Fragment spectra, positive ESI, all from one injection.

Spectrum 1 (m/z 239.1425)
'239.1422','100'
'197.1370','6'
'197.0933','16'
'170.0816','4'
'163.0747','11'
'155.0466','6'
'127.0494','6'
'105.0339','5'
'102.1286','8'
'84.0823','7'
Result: Fragments with one fitting formula: 102.1286 C6H16N+. RT 767 s.

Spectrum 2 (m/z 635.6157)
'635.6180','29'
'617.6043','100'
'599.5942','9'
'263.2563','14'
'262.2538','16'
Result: Ion formula probably C41H80NO3+. The selected precursor is its M+1 isotope peak. RT 496 s.

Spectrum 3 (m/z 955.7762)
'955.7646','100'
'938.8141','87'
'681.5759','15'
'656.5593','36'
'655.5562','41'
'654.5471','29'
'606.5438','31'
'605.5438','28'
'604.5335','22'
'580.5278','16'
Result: Ion formula probably C61H104NaO6+. This ion alone may not settle the call. RT 632 s.

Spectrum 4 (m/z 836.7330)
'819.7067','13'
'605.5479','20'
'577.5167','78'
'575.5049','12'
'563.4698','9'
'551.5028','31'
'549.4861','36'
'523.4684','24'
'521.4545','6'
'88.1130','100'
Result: Ion formula probably C51H98NO7+. Estimated probability 0.67. RT 587 s.
Fragment ions: 521.4545 = C33H61O4+ | 549.4861 = C35H65O4+ | 551.5028 = C35H67O4+ | 563.4698 = C35H63O5+ | 575.5049 = C37H67O4+ | 577.5167 = C37H69O4+ | 605.5479 = C39H73O4+ | 819.7067 = C51H95O7+ (loss of NH3)

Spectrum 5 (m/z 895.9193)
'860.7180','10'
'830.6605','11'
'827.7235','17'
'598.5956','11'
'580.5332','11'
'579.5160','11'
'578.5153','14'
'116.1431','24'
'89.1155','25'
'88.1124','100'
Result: Fragments with one fitting formula: 116.1431 C7H18N+, 88.1124 C5H14N+. RT 615 s.

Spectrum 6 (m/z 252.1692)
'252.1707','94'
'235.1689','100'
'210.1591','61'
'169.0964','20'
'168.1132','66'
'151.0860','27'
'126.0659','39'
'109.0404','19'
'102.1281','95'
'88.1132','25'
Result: Mass differences fit C2H2O to 210.1591. Fragments with one fitting formula: 168.1132 C8H14N3O+, 126.0659 C5H8N3O+, 102.1281 C6H16N+. RT 744 s.

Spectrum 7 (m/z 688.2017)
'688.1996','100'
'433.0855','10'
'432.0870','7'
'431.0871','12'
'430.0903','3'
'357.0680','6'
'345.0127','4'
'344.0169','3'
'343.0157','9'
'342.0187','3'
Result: Ranked ion formulas (unconfirmed): C36H34NO13+ (score 0.27, explains 97%). RT 480 s.

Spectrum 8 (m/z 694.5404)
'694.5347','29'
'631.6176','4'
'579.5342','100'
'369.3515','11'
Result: Ion formula probably C37H77NO8P+. RT 513 s.

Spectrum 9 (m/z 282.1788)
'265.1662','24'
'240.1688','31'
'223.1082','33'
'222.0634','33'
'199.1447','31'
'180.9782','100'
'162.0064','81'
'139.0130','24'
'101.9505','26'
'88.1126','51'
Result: Mass differences fit C2H2O to 240.1688. Fragments with one fitting formula: 88.1126 C5H14N+. RT 805 s.

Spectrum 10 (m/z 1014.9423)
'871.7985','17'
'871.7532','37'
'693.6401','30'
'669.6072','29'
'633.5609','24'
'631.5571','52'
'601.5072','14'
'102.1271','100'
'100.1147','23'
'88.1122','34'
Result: Ion formula probably C65H124NO6+. Class: Glycerolipids. Estimated probability 0.76. RT 652 s.
Fragment ions: 601.5072 = C38H67NO4+• | 631.5571 = C40H73NO4+• | 669.6072 = C44H79NO3+• | 693.6401 = C44H85O5+ | 871.7985 = C56H105NO5+•

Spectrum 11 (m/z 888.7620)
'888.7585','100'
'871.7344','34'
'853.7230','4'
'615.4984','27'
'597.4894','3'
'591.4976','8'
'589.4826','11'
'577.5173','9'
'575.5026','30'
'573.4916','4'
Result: Mass differences fit NH3 to 871.7344, H2O + NH3 to 853.7230. RT 568 s.

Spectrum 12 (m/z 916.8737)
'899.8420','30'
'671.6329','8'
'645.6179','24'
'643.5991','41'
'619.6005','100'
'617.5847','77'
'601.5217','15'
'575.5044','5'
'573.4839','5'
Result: Ion formula probably C59H114NO5+. RT 672 s.
Fragment ions: 575.5044 = C37H67O4+ | 617.5847 = C41H77O3+ | 619.6005 = C41H79O3+ | 645.6179 = C43H81O3+ | 671.6329 = C45H83O3+ | 899.8420 = C59H111O5+ (loss of NH3)

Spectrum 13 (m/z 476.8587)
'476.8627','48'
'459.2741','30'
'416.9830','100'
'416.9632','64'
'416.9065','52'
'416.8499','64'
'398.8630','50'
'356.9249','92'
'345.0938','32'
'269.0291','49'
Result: Reads as inorganic or metal-containing ion. Estimated probability 0.65. RT 934 s.

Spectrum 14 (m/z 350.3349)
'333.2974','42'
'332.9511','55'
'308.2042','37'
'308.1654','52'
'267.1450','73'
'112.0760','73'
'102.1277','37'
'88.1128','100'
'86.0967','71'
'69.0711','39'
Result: Fragments with one fitting formula: 112.0760 C6H10NO+, 102.1277 C6H16N+, 88.1128 C5H14N+, 86.0967 C5H12N+. Often a marker: 86.0967 (leucine or isoleucine immonium); isomers are possible. RT 840 s.

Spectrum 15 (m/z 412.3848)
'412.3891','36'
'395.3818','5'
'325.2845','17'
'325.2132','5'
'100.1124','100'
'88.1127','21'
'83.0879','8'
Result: Fragments with one fitting formula: 100.1124 C6H14N+, 88.1127 C5H14N+. RT 1198 s.

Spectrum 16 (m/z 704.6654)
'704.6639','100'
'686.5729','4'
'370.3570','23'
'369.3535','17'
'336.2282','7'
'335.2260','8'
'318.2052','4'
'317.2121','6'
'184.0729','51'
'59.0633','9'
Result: Ranked ion formulas (unconfirmed): C47H87NNaO+ (score 0.25, explains 48%). RT 488 s.

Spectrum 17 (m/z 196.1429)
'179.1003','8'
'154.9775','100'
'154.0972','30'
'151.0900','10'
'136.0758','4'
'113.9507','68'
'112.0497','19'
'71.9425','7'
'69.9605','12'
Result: Mass differences fit C3H6 to 154.0972. Fragments with one fitting formula: 154.0972 C7H12N3O+. RT 520 s.

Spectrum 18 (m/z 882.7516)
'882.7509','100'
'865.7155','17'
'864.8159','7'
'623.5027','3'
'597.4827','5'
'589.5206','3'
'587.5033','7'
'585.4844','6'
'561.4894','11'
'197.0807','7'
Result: The ion is C56H100NO6+. Class: Glycerolipids. Estimated probability 0.99. RT 597 s.
Fragment ions: 197.0807 = C10H13O4+ | 561.4894 = C36H65O4+ | 587.5033 = C38H67O4+ | 589.5206 = C38H69O4+ | 623.5027 = C41H67O4+ | 882.7509 = C56H100NO6+ (precursor)

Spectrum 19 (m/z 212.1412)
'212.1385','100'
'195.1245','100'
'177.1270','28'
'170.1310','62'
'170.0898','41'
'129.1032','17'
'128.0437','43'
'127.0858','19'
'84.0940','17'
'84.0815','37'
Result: Mass differences fit C2H2O to 170.1310. Fragments with one fitting formula: 84.0815 C5H10N+. Often a marker: 84.0815 (lysine or pipecolate immonium); isomers are possible. RT 1077 s.

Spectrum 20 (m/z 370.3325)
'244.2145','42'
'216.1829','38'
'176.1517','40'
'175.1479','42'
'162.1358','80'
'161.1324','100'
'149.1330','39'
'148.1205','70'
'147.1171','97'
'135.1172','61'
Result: Fragments with one fitting formula: 161.1324 C12H17+, 149.1330 C11H17+, 147.1171 C11H15+, 135.1172 C10H15+. RT 655 s.

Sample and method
Sample: method: reversed-phase LC-MS, positive mode, QTOF; run type: pooled QC
Study: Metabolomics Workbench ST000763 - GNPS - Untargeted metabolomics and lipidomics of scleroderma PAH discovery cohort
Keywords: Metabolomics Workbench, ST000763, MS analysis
